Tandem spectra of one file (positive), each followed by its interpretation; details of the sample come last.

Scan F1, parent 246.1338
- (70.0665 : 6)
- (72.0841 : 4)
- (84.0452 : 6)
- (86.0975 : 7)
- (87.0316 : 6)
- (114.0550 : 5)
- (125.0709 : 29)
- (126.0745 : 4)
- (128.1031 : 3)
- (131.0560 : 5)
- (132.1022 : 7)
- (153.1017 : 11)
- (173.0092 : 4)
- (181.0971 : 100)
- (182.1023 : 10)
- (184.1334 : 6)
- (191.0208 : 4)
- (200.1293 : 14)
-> Precursor loses CH2O2 to 200.1293. Composition C11H20NO5+; not identified further. A better scan would help confirm this. Some main peaks are unassigned, so the spectrum may be mixed. RT = 29 s

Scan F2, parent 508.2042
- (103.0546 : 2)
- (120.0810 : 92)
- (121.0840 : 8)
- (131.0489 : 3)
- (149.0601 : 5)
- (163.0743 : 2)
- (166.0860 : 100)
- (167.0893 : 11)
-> Best ion formula, uncertain: C21H34NO13+. This ion alone may not settle the call. Confidence 0.84. RT = 30 s

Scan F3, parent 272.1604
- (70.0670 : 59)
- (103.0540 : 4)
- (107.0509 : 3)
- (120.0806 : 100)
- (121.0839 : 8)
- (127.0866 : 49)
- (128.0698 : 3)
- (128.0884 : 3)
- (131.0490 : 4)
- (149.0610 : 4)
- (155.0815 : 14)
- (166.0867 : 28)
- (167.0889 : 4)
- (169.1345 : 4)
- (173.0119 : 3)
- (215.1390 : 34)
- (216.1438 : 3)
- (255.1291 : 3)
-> Tentatively Gly-Pro-Val, CC(C)C(NC(=O)C1CCCN1C(=O)CN)C(=O)O or a related isomer (C12H21N3O4, [M+H]+). Class: Polypeptides. Confidence 0.50. RT = 30 s.
Possible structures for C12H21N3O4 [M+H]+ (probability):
  Gly-Pro-Val, CC(C)C(NC(=O)C1CCCN1C(=O)CN)C(=O)O 50%
  other 50%

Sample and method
Organism: Homo sapiens
MS platform: maXis
Study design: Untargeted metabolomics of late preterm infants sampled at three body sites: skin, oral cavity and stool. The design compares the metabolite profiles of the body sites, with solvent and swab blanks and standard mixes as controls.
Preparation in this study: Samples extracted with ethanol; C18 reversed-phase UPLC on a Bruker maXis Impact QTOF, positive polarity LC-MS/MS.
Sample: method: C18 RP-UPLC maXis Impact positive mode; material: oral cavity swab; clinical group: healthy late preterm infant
